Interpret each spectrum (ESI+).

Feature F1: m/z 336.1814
83.050|1.1 C5H7O+
99.044|1.3 C5H7O2+
101.060|1.1 C5H9O2+
110.060|1.1 C6H8NO+
111.044|1.2 C6H7O2+
124.076|1.2 C7H10NO+
128.071|1.2 C6H10NO2+
135.044|1.1 C8H7O2+
138.055|1.1 C7H8NO2+
140.107|1.6 C8H14NO+
144.102|1.1 C7H14NO2+
162.113|8.0 C7H16NO3+
171.044|1.2 C11H7O2+
176.092|1.8 C7H14NO4+
276.161|1.2
290.142|1.2
304.144|1.3
304.179|1.8
318.140|2.9
318.171|2.7 C18H24NO4+
319.130|2.6
336.181|100.0 C18H26NO5+ (precursor)
What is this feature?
Tentative composition C18H26NO5+. This scan alone may not settle the call. Estimated probability 0.76. Retention time: 41 s.

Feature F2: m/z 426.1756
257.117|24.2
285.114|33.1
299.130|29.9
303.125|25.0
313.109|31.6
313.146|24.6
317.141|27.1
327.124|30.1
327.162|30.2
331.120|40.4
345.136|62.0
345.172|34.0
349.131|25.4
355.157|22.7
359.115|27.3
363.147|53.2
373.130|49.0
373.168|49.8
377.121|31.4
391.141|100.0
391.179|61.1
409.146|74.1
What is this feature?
Tentative composition C20H28NO9+. This ion alone may not settle the call. Retention time: 301 s.

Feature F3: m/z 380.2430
81.070|35.2 C6H9+
95.086|37.5 C7H11+
107.086|38.6 C8H11+
119.086|36.3 C9H11+
121.101|38.2 C9H13+
133.101|37.0 C10H13+
149.096|37.3 C10H13O+
157.101|33.8 C12H13+
243.138|47.9
257.154|33.0
271.133|56.0
271.169|41.7 C18H23O2+
285.149|34.7 C18H21O3+
285.185|63.2 C19H25O2+
289.180|48.9 C18H25O3+
303.159|51.4 C18H23O4+
303.195|39.3 C19H27O3+
313.180|69.3 C20H25O3+
331.154|77.7
331.191|100.0 C20H27O4+
345.206|70.6 C21H29O4+
363.217|73.9 C21H31O5+
What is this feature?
C21H34NO5+; most likely C21H30O5 as [M+NH4]+. No structure assigned. Estimated probability 0.77. Retention time: 595 s.
Structure candidates for C21H30O5 [M+NH4]+, most likely first: 0.18 C=C1CCC2C(C)(C(=O)O)CCCC2(C)C1CCC1=CC(OC)OC1=O; 0.04 C=C1C2CCC3C(C2)(C(=O)OC2CCC(C)(C)C4C(OC)OCC243)C1O; 0.03 COC1C=C(CCC2(C)C(C(=O)O)CCC3(C)C(C)=CCCC32)C(=O)O1; 0.75 other

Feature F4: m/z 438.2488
81.070|47.1 C6H9+
93.070|45.0 C7H9+
95.086|60.4 C7H11+
107.086|63.5 C8H11+
109.101|60.3 C8H13+
119.086|51.0 C9H11+
121.101|53.6 C9H13+
133.101|70.8 C10H13+
149.096|47.8 C10H13O+
151.076|52.2 C9H11O2+
173.096|44.7 C12H13O+
211.096|68.3 C11H15O4+
235.061|44.0 C12H11O5+
311.164|57.6 C20H23O3+
329.175|67.6 C20H25O4+
343.190|51.4 C21H27O4+
357.169|51.4 C21H25O5+
361.201|50.4 C21H29O5+
371.185|58.0 C22H27O5+
389.195|100.0
403.206|58.7
421.224|51.1 C23H33O7+
What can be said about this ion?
C23H36NO7+; most likely C23H32O7 as [M+NH4]+. No structure assigned. Estimated probability 0.96. Retention time: 595 s.

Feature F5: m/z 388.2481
81.070|35.0 C6H9+
83.049|54.2 C5H7O+
93.070|26.7 C7H9+
95.086|53.5 C7H11+
107.086|34.7 C8H11+
109.101|39.0 C8H13+
119.086|43.5 C9H11+
121.102|33.0 C9H13+
129.055|83.2 C6H9O3+
133.101|40.5 C10H13+
145.101|25.6 C11H13+
159.117|26.9 C12H15+
171.117|31.3 C13H15+
241.123|39.1 C16H17O2+
293.188|29.7
311.164|100.0 C20H23O3+
311.201|42.2 C21H27O2+
325.217|25.2 C22H29O2+
339.196|37.9 C22H27O3+
343.190|29.2 C21H27O4+
353.213|32.0
371.226|39.0
Identity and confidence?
Tentative composition C23H34NO4+. Estimated probability 0.71. Retention time: 627 s.

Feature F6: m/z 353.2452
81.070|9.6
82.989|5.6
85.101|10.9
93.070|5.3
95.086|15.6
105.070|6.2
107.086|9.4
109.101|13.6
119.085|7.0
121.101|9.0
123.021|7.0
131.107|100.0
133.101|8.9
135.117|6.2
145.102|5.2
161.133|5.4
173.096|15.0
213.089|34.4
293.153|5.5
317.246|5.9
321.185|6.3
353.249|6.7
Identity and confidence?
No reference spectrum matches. Candidate ion formulas, none certain: C17H38O5P+, score 0.15. Low-mass fragments fit 161.133 C12H17+, 145.102 C11H13+, 135.117 C10H15+, 133.101 C10H13+, 131.107 C7H15O2+, 121.101 C9H13+, 119.085 C9H11+, 109.101 C8H13+, 107.086 C8H11+, 105.070 C8H9+, 95.086 C7H11+, 93.070 C7H9+, 85.101 C6H13+, 81.070 C6H9+. Retention time: 628 s.

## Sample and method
Source given for the study: Ocean Environmental Samples
Mass spectrometer: Q Exactive
Method: Q Exactive
Title: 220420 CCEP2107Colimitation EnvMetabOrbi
